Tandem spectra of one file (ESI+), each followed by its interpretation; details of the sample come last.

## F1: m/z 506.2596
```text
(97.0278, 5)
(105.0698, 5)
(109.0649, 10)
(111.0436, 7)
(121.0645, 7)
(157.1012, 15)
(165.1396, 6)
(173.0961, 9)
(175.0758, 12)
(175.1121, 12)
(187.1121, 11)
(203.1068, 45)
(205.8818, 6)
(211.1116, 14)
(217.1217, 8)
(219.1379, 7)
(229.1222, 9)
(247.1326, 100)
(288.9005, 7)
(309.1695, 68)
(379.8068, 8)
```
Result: C23H40NO11+; most likely C23H36O11 as [M+NH4]+. No structure assigned. Estimated probability 0.90. Eluted at 2.2 min.
Assigned peaks: 97.0278 C5H5O2+ | 105.0698 C8H9+ | 109.0649 C7H9O+ | 111.0436 C6H7O2+ | 121.0645 C8H9O+ | 157.1012 C12H13+ | 173.0961 C12H13O+ | 175.0758 C11H11O2+ | 175.1121 C12H15O+ | 187.1121 C13H15O+ | 203.1068 C13H15O2+ | 211.1116 C15H15O+ | 217.1217 C14H17O2+ | 219.1379 C14H19O2+ | 229.1222 C15H17O2+ | 247.1326 C15H19O3+ | 309.1695 C17H25O5+ (C6H15NO6 lost)

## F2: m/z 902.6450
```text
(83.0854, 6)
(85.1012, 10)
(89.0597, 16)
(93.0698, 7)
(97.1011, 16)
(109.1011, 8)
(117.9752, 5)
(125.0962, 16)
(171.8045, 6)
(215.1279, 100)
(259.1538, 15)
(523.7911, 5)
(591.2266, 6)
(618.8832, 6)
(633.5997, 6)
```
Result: Low-mass fragments fit 109.1011 C8H13+, 97.1011 C7H13+, 93.0698 C7H9+, 89.0597 C4H9O2+, 85.1012 C6H13+, 83.0854 C6H11+. Eluted at 7.2 min.

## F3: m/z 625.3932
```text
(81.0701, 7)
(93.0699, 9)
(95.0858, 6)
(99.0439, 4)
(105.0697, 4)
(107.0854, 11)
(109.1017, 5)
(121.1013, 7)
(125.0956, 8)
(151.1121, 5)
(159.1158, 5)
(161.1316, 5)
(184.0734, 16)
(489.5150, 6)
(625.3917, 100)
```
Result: Candidate ion formulas, none certain: C34H57O10+ (score 0.51, explains 81%); C32H58NaO10+ (score 0.09, explains 81%). Top candidate: [M+H]+ of C34H56O10. If C34H57O10+: fragments: 161.1316 C12H17+, 159.1158 C12H15+, 151.1121 C10H15O+, 109.1017 C8H13+, 107.0854 C8H11+, 105.0697 C8H9+, 99.0439 C5H7O2+, 95.0858 C7H11+, 93.0699 C7H9+, 81.0701 C6H9+. Eluted at 6.0 min.

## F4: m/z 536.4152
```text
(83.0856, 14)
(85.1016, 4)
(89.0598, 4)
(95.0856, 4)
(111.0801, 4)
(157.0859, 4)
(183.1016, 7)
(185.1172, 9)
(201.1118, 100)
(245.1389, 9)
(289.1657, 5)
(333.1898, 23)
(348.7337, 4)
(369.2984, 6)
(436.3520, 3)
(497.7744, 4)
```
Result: Ion formula probably C28H58NO8+. This ion alone may not settle the call. Estimated probability 0.55. Eluted at 7.2 min.
Assigned peaks: 83.0856 C6H11+ | 157.0859 C8H13O3+ | 183.1016 C10H15O3+ | 185.1172 C10H17O3+ | 201.1118 C10H17O4+ | 245.1389 C12H21O5+

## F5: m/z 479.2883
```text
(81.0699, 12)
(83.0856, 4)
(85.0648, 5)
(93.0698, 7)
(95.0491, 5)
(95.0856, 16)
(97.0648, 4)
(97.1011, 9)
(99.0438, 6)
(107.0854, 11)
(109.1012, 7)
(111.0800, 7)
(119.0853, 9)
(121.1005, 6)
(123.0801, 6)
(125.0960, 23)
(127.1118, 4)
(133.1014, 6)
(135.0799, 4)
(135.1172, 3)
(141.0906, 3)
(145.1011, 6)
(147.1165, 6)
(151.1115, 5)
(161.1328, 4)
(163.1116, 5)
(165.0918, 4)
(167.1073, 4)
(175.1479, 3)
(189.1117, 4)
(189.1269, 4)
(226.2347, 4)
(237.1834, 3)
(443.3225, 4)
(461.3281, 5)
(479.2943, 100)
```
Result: Low-mass fragments fit 163.1116 C11H15O+, 161.1328 C12H17+, 151.1115 C10H15O+, 147.1165 C11H15+, 145.1011 C11H13+, 135.1172 C10H15+, 133.1014 C10H13+, 127.1118 C8H15O+, 123.0801 C8H11O+, 119.0853 C9H11+, 109.1012 C8H13+, 107.0854 C8H11+, 99.0438 C5H7O2+, 97.1011 C7H13+, 97.0648 C6H9O+, 95.0856 C7H11+, 95.0491 C6H7O+, 93.0698 C7H9+, 85.0648 C5H9O+, 83.0856 C6H11+, 81.0699 C6H9+. Eluted at 6.0 min.

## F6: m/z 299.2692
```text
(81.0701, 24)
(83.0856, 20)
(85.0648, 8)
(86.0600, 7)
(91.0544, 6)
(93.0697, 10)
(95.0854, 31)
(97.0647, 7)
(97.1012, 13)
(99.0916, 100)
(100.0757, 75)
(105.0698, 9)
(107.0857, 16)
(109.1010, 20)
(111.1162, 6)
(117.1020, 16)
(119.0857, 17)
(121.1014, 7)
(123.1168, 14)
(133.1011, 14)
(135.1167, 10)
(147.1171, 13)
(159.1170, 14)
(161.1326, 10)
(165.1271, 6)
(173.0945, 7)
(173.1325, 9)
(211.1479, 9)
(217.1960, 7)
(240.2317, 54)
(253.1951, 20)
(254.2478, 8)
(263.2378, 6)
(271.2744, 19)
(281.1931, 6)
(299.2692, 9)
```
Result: C17H35N2O2+; most likely C17H34N2O2 as [M+H]+. No structure assigned. Estimated probability 0.77. Eluted at 5.5 min.
Assigned peaks: 81.0701 C6H9+ | 83.0856 C6H11+ | 85.0648 C5H9O+ | 86.0600 C4H8NO+ | 91.0544 C7H7+ | 93.0697 C7H9+ | 95.0854 C7H11+ | 97.0647 C6H9O+ | 97.1012 C7H13+ | 99.0916 C5H11N2+ | 100.0757 C5H10NO+ (C12H25NO lost) | 105.0698 C8H9+ (C9H26N2O2 lost) | 107.0857 C8H11+ (C9H24N2O2 lost) | 109.1010 C8H13+ (C9H22N2O2 lost) | 111.1162 C8H15+ (C9H20N2O2 lost) | 117.1020 C5H13N2O+ (C12H22O lost) | 119.0857 C9H11+ (C8H24N2O2 lost) | 123.1168 C9H15+ (C8H20N2O2 lost) | 133.1011 C10H13+ (C7H22N2O2 lost) | 135.1167 C10H15+ (C7H20N2O2 lost) | 147.1171 C11H15+ (C6H20N2O2 lost) | 159.1170 C12H15+ (C5H20N2O2 lost) | 161.1326 C12H17+ (C5H18N2O2 lost) | 240.2317 C15H30NO+ (C2H5NO lost) | 254.2478 C16H32NO+ (CH3NO lost) | 271.2744 C16H35N2O+ (CO lost) | 299.2692 C17H35N2O2+ (precursor)

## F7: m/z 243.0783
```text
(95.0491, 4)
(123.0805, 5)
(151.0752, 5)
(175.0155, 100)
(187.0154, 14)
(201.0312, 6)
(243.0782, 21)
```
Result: Tentatively CC1(C)COP(=O)(Oc2ccccc2)OC1 (C11H15O4P, [M+H]+). Estimated probability 0.52. Eluted at 4.1 min.
Chance of each structure for C11H15O4P [M+H]+: CC1(C)COP(=O)(Oc2ccccc2)OC1, p=52% | not listed, p=48%
Assigned peaks: 123.0805 C8H11O+ (C3H5O3P lost) | 175.0155 C6H8O4P+ (C5H8 lost) | 187.0154 C7H8O4P+ (C4H8 lost) | 201.0312 C8H10O4P+ (C3H6 lost) | 243.0782 C11H16O4P+ (precursor)

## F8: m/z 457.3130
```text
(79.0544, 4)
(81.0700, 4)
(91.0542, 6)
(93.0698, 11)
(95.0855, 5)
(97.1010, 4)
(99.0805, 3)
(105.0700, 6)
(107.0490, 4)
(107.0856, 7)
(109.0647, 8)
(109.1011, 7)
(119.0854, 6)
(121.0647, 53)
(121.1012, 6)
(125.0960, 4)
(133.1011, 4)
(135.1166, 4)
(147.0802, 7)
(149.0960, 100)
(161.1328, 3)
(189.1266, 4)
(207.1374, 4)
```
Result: Low-mass fragments fit 149.0960 C10H13O+, 121.0647 C8H9O+, 119.0854 C9H11+, 109.1011 C8H13+, 109.0647 C7H9O+, 107.0856 C8H11+, 105.0700 C8H9+, 95.0855 C7H11+, 93.0698 C7H9+, 91.0542 C7H7+. Eluted at 6.0 min.

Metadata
Source given for the study: Homo sapiens
Acquired on: Q Exactive
Setting: house
Material: surface swab
Extract: ethanol
Data set: Homechem LCMS data
